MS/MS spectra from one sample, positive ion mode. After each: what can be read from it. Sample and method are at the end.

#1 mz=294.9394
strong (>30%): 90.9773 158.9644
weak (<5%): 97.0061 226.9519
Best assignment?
Reads as inorganic or metal-containing ion. (p = 0.80). Elutes at 9.3 min. CE 27.5.

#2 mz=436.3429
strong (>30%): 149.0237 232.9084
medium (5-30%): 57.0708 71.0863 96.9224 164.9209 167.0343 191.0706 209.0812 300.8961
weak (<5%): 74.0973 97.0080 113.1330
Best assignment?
Tentatively Diisononyl phthalate, CC(C)CCCCCCOC(=O)c1ccccc1C(=O)OCCCCCCC(C)C or a related isomer (C26H42O4, [M+NH4]+). Likely class: Benzene and substituted derivatives. (p = 0.68). Elutes at 9.3 min. CE 27.5.
Fragment ions: 57.0708 C4H9+; 71.0863 C5H11+; 113.1330 C8H17+; 149.0237 C8H5O3+; 167.0343 C8H7O4+; 191.0706 C11H11O3+; 209.0812 C11H13O4+
Chance of each structure for C26H42O4 [M+NH4]+: Diisononyl phthalate, CC(C)CCCCCCOC(=O)c1ccccc1C(=O)OCCCCCCC(C)C, p=0.27; 3-O-pentadecyl 1-O-propyl benzene-1,3-dicarboxylate, CCCCCCCCCCCCCCCOC(=O)c1cccc(C(=O)OCCC)c1, p=0.03; Dinonyl phthalate, CCCCCCCCCOC(=O)c1ccccc1C(=O)OCCCCCCCCC, p=0.03; Octyl decyl phthalate, CCCCCCCCCCOC(=O)c1ccccc1C(=O)OCCCCCCCC, p=0.03; none of these, p=0.64

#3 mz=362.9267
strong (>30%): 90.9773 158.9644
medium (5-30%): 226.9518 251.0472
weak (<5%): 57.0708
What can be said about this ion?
Reads as salt cluster ion (C5H5O10Na6+). (p = 0.94). Elutes at 9.3 min. CE 27.5.

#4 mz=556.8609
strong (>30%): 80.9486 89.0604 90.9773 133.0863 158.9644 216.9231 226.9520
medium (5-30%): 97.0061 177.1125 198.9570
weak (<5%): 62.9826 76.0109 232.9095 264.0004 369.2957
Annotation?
Reads as inorganic or metal-containing ion. (p = 0.80). Elutes at 9.2 min. CE 27.5.

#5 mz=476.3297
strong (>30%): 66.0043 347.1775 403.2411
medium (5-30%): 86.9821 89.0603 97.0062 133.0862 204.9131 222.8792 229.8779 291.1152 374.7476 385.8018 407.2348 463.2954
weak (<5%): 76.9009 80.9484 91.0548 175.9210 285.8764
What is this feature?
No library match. No formula scored well. Fragments with one fitting formula: 133.0862 C6H13O3+, 89.0603 C4H9O2+. Elutes at 9.2 min. CE 27.5.

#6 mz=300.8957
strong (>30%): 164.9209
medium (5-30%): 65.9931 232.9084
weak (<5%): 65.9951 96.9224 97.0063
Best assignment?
Reads as inorganic or metal-containing ion. (p = 0.80) The spectrum may be mixed. Elutes at 9.2 min. CE 27.5.

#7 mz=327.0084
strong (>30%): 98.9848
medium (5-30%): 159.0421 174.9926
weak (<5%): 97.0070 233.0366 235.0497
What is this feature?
Best ion formula, uncertain: C9H19Cl3O4P+. Elutes at 9.3 min. CE 27.5.

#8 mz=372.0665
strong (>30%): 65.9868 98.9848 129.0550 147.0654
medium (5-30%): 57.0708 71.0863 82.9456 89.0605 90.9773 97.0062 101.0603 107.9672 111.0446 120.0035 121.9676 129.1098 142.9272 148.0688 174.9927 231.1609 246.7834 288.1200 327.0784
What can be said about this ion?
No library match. Candidate ion formulas, none certain: C15H19NO6PS+ (58% of fragment height). Fragments with one fitting formula: 147.0654 C6H11O4+, 129.0550 C6H9O3+, 111.0446 C6H7O2+, 101.0603 C5H9O2+. The spectrum may be mixed. Elutes at 9.3 min. CE 27.5.

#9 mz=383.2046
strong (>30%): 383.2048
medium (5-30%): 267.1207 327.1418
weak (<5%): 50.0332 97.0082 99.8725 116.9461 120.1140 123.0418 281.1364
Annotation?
Likely Tributyl citrate, CCCCOC(=O)CC(O)(CC(=O)OCCCC)C(=O)OCCCC (C18H32O7, [M+Na]+). Likely class: Carboxylic acids and derivatives. (p = 0.84). Elutes at 9.3 min. CE 27.5.
Fragment ions: 123.0418 C5H8NaO2+; 267.1207 C12H20NaO5+; 281.1364 C13H22NaO5+; 327.1418 C14H24NaO7+ (loss of C4H8); 383.2048 C18H32NaO7+ precursor
Chance of each structure for C18H32O7 [M+Na]+: Tributyl citrate, CCCCOC(=O)CC(O)(CC(=O)OCCCC)C(=O)OCCCC, p=0.84; tris(2-methylpropyl) 2-hydroxypropane-1,2,3-tricarboxylate, CC(C)COC(=O)CC(O)(CC(=O)OCC(C)C)C(=O)OCC(C)C, p=0.05; none of these, p=0.11

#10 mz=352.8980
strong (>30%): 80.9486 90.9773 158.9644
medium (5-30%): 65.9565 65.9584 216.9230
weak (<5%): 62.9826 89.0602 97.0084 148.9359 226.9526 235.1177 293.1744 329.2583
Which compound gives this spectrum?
Reads as inorganic or metal-containing ion. (p = 0.80). Elutes at 9.3 min. CE 27.5.

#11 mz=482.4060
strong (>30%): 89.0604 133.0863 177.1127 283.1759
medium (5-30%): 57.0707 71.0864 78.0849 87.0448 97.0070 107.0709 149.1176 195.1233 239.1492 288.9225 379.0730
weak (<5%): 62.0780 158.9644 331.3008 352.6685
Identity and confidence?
C25H56NO7+; most likely C25H52O7 as [M+NH4]+. No structure assigned. Likely class: Organooxygen compounds. (p = 0.89). Elutes at 9.2 min. CE 27.5.
Fragment ions: 57.0707 C4H9+; 71.0864 C5H11+; 87.0448 C4H7O2+; 107.0709 C4H11O3+; 149.1176 C7H17O3+; 195.1233 C8H19O5+; 239.1492 C10H23O6+; 283.1759 C12H27O7+
Chance of each structure for C25H52O7 [M+NH4]+: CCCCCCCCCCCCCOCCOCCOCCOCCOCCOCCO, p=0.27; CCCCCCCCCCCC(C)OCCOCCOCCOCCOCCOCCO (in silico), p=0.08; none of these, p=0.65

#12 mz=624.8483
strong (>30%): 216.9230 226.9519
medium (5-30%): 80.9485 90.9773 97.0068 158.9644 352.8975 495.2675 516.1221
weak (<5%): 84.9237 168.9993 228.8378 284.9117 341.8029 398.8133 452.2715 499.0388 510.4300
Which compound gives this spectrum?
Reads as inorganic or metal-containing ion. (p = 0.80). Elutes at 9.2 min. CE 27.5.

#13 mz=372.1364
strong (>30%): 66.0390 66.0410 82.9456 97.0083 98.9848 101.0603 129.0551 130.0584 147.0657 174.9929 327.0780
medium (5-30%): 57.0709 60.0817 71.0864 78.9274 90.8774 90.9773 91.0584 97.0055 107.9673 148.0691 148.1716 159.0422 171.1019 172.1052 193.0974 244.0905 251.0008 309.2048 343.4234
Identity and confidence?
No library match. No formula scored well. Precursor loses C2H7N to 327.0780. Fragments with one fitting formula: 171.1019 C9H15O3+, 147.0657 C6H11O4+, 129.0551 C6H9O3+, 101.0603 C5H9O2+. The spectrum may be mixed. Elutes at 9.2 min. CE 27.5.

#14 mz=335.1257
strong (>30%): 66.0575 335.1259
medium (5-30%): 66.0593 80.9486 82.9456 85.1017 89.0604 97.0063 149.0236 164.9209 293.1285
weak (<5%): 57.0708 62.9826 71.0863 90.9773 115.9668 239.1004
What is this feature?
Ion formula C19H20NaO4+; adduct and structure open. Another ion of the same compound would help confirm this. Elutes at 9.3 min. CE 27.5.

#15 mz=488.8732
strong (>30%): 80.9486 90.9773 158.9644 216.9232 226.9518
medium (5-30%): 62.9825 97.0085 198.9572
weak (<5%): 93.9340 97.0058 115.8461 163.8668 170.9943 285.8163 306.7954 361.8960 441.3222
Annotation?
Reads as inorganic or metal-containing ion. (p = 0.80). Elutes at 9.2 min. CE 27.5.

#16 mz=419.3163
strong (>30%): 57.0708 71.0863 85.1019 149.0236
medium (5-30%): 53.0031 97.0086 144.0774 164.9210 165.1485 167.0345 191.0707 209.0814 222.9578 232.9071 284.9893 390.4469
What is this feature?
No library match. No formula scored well. Fragments with one fitting formula: 144.0774 C5H10N3O2+, 85.1019 C6H13+. Elutes at 9.3 min. CE 27.5.

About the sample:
Sample origin: Homo sapiens
Mass spectrometer: Thermo Q Exactive Orbitrap
Preparation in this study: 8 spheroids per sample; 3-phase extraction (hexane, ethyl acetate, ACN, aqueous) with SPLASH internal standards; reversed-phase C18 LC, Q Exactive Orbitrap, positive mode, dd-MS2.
Material: Adipocyte spheroids
Strain: TERT-hWA
Method: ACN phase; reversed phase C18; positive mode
Time: day 19
Extract: ACN phase
Treatment: adipogenic differentiation cocktail
Title: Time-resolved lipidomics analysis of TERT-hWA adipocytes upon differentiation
